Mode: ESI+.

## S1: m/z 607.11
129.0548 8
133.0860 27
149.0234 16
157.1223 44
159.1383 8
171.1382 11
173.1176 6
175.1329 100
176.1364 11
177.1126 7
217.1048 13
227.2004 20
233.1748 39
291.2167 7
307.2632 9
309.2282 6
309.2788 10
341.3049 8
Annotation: Not annotated. RT = 2741 s

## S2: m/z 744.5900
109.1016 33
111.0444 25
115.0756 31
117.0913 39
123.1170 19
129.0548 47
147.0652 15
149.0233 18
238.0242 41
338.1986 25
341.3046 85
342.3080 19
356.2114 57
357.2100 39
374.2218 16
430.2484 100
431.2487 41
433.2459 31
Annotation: By mass alone: 123.1170 C9H15+, 117.0913 C6H13O2+, 115.0756 C6H11O2+, 111.0444 C6H7O2+, 109.1016 C8H13+. RT = 2734 s

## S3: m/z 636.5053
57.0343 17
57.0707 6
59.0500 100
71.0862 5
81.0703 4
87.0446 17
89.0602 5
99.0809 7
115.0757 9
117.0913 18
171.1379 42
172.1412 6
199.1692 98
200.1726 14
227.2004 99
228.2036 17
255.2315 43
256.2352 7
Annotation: By mass alone: 117.0913 C6H13O2+, 115.0757 C6H11O2+, 99.0809 C6H11O+, 87.0446 C4H7O2+, 71.0862 C5H11+, 59.0500 C3H7O+, 57.0707 C4H9+, 57.0343 C3H5O+. RT = 2742 s

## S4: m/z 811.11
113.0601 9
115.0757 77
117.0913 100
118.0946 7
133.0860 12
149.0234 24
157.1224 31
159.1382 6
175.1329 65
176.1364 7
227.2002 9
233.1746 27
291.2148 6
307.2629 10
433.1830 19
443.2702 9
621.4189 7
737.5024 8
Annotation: By mass alone: 117.0913 C6H13O2+, 115.0757 C6H11O2+, 113.0601 C6H9O2+. RT = 2756 s

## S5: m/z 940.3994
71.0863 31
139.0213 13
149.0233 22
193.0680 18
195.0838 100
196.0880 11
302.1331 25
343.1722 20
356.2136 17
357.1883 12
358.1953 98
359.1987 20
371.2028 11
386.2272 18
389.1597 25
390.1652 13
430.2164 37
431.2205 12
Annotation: By mass alone: 71.0863 C5H11+. RT = 2746 s

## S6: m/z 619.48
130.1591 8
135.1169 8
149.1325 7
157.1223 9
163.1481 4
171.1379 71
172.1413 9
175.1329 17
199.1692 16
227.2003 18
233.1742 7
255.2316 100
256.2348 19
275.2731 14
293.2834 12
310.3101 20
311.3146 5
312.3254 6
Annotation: By mass alone: 149.1325 C11H17+, 135.1169 C10H15+, 130.1591 C8H20N+. RT = 2756 s

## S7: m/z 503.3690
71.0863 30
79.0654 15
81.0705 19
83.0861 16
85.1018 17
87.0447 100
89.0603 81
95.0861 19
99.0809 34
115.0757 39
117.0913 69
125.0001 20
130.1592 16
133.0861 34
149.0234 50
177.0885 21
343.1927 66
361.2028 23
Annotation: By mass alone: 130.1592 C8H20N+, 117.0913 C6H13O2+, 115.0757 C6H11O2+, 99.0809 C6H11O+, 95.0861 C7H11+, 89.0603 C4H9O2+, 87.0447 C4H7O2+, 85.1018 C6H13+, 83.0861 C6H11+, 81.0705 C6H9+, 71.0863 C5H11+. Commonly read as 89.0603 (polyethylene glycol unit), though other structures fit. RT = 2764 s

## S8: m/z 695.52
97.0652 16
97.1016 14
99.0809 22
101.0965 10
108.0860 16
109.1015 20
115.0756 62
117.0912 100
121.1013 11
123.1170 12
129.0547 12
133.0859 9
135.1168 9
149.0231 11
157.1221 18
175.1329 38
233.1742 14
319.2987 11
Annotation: By mass alone: 135.1168 C10H15+, 123.1170 C9H15+, 121.1013 C9H13+, 115.0756 C6H11O2+, 109.1015 C8H13+, 101.0965 C6H13O+, 99.0809 C6H11O+, 97.1016 C7H13+, 97.0652 C6H9O+. RT = 2745 s

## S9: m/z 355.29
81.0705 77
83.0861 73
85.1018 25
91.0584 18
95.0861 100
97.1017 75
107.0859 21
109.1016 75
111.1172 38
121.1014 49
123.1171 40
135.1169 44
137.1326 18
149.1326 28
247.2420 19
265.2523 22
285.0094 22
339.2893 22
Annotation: By mass alone: 149.1326 C11H17+, 137.1326 C10H17+, 135.1169 C10H15+, 123.1171 C9H15+, 121.1014 C9H13+, 111.1172 C8H15+, 109.1016 C8H13+, 107.0859 C8H11+, 97.1017 C7H13+, 95.0861 C7H11+, 85.1018 C6H13+, 83.0861 C6H11+, 81.0705 C6H9+. RT = 2761 s

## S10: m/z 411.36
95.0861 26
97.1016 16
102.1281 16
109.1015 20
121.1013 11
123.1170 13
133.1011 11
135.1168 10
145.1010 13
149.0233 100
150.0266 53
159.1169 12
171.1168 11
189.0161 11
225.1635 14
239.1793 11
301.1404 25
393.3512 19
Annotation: By mass alone: 159.1169 C12H15+, 135.1168 C10H15+, 123.1170 C9H15+, 121.1013 C9H13+, 109.1015 C8H13+, 102.1281 C6H16N+, 97.1016 C7H13+, 95.0861 C7H11+. RT = 2744 s

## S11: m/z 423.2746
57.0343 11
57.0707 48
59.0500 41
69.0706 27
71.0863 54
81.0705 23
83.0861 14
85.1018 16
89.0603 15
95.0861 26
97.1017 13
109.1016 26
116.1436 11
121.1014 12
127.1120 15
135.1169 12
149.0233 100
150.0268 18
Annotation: By mass alone: 135.1169 C10H15+, 121.1014 C9H13+, 116.1436 C7H18N+, 109.1016 C8H13+, 97.1017 C7H13+, 95.0861 C7H11+, 89.0603 C4H9O2+, 85.1018 C6H13+, 83.0861 C6H11+, 81.0705 C6H9+, 71.0863 C5H11+, 69.0706 C5H9+, 59.0500 C3H7O+, 57.0707 C4H9+, 57.0343 C3H5O+. Commonly read as 89.0603 (polyethylene glycol unit), though other structures fit. RT = 2758 s

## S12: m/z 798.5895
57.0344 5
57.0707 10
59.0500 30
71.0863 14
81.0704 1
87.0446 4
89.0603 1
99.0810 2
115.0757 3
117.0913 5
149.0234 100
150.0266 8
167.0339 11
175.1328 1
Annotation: By mass alone: 117.0913 C6H13O2+, 71.0863 C5H11+, 59.0500 C3H7O+, 57.0707 C4H9+. RT = 2753 s

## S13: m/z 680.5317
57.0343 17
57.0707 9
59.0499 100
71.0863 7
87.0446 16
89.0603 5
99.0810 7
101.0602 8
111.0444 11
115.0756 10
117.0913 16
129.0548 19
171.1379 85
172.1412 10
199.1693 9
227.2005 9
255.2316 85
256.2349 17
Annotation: By mass alone: 117.0913 C6H13O2+, 115.0756 C6H11O2+, 111.0444 C6H7O2+, 101.0602 C5H9O2+, 99.0810 C6H11O+, 89.0603 C4H9O2+, 87.0446 C4H7O2+, 71.0863 C5H11+, 59.0499 C3H7O+, 57.0707 C4H9+, 57.0343 C3H5O+. RT = 2731 s

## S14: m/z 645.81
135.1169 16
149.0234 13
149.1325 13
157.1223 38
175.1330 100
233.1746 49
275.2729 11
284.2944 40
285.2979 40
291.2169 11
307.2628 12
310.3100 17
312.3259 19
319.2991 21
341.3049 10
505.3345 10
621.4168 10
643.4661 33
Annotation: By mass alone: 149.1325 C11H17+, 135.1169 C10H15+. RT = 2739 s

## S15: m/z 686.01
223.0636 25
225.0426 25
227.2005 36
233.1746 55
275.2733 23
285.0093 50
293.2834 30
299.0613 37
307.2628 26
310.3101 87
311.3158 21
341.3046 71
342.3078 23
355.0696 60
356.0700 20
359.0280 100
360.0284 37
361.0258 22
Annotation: Likely siloxane background ion. RT = 2751 s

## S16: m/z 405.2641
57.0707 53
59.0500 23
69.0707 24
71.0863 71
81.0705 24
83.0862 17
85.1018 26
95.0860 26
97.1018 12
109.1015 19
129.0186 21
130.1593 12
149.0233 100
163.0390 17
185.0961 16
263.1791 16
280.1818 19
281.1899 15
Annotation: By mass alone: 130.1593 C8H20N+, 109.1015 C8H13+, 97.1018 C7H13+, 95.0860 C7H11+, 85.1018 C6H13+, 83.0862 C6H11+, 81.0705 C6H9+, 71.0863 C5H11+, 69.0707 C5H9+, 59.0500 C3H7O+, 57.0707 C4H9+. RT = 2758 s

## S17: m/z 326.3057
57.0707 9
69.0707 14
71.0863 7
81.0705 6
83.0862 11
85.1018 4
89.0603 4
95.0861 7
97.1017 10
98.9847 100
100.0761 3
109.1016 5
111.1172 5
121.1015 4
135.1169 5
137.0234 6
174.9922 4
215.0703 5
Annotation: By mass alone: 97.1017 C7H13+, 95.0861 C7H11+, 83.0862 C6H11+, 81.0705 C6H9+, 71.0863 C5H11+, 69.0707 C5H9+, 57.0707 C4H9+. RT = 2758 s

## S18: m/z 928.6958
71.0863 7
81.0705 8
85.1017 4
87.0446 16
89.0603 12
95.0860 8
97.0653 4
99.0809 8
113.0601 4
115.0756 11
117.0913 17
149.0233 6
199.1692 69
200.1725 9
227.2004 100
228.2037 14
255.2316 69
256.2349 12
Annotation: By mass alone: 117.0913 C6H13O2+, 115.0756 C6H11O2+, 99.0809 C6H11O+, 95.0860 C7H11+, 89.0603 C4H9O2+, 87.0446 C4H7O2+, 81.0705 C6H9+, 71.0863 C5H11+. RT = 2758 s

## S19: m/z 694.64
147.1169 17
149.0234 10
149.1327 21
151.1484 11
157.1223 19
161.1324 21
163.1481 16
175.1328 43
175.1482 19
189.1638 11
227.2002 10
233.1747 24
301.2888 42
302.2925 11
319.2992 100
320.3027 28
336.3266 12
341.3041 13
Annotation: By mass alone: 151.1484 C11H19+, 149.1327 C11H17+, 147.1169 C11H15+. RT = 2730 s

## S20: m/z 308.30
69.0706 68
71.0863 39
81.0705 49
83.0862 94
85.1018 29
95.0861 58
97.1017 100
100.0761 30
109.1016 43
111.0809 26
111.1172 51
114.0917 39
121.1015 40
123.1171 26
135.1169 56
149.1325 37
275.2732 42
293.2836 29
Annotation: By mass alone: 100.0761 C5H10NO+, 97.1017 C7H13+, 95.0861 C7H11+, 85.1018 C6H13+, 83.0862 C6H11+, 81.0705 C6H9+, 71.0863 C5H11+, 69.0706 C5H9+. RT = 2761 s

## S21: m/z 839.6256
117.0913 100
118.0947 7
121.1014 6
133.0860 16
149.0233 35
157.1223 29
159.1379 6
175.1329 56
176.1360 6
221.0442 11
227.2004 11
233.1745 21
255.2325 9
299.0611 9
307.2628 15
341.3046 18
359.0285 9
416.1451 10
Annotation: By mass alone: 121.1014 C9H13+, 117.0913 C6H13O2+. RT = 2738 s

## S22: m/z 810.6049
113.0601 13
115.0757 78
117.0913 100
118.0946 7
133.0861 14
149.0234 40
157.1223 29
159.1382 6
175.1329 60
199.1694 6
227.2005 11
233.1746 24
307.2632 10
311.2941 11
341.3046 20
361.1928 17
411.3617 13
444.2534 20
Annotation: By mass alone: 117.0913 C6H13O2+, 115.0757 C6H11O2+, 113.0601 C6H9O2+. RT = 2734 s

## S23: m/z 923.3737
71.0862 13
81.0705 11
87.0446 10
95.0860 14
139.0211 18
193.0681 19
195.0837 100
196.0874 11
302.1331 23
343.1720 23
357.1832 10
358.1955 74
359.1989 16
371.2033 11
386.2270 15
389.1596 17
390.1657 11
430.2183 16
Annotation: By mass alone: 95.0860 C7H11+, 87.0446 C4H7O2+, 81.0705 C6H9+, 71.0862 C5H11+. RT = 2750 s

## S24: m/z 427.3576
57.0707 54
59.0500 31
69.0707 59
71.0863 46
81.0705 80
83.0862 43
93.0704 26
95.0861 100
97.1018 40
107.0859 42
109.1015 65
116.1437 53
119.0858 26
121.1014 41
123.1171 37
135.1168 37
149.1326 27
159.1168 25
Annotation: By mass alone: 149.1326 C11H17+, 135.1168 C10H15+, 123.1171 C9H15+, 121.1014 C9H13+, 119.0858 C9H11+, 116.1437 C7H18N+, 109.1015 C8H13+, 107.0859 C8H11+, 97.1018 C7H13+, 95.0861 C7H11+, 93.0704 C7H9+, 83.0862 C6H11+, 81.0705 C6H9+, 71.0863 C5H11+, 69.0707 C5H9+, 59.0500 C3H7O+, 57.0707 C4H9+. RT = 2753 s

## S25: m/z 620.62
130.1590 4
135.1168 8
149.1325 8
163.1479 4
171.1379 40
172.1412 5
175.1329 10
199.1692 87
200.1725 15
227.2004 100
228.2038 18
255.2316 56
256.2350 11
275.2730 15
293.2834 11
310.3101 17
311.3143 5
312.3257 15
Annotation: By mass alone: 149.1325 C11H17+, 135.1168 C10H15+. RT = 2744 s

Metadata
Species: Theonella swinhoei
Instrument: Q Exactive
Preparation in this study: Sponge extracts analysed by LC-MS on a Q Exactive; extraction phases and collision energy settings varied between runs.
Study design: Extracts of Theonella swinhoei (white chemotype) sponges from Israel and Japan were analysed by LC-MS to study production of theonellamide peptides. Runs cover whole sponge, separated cell fractions and different extraction or acquisition settings.
Study: Theonella swinhoei (white chemotype)
Repository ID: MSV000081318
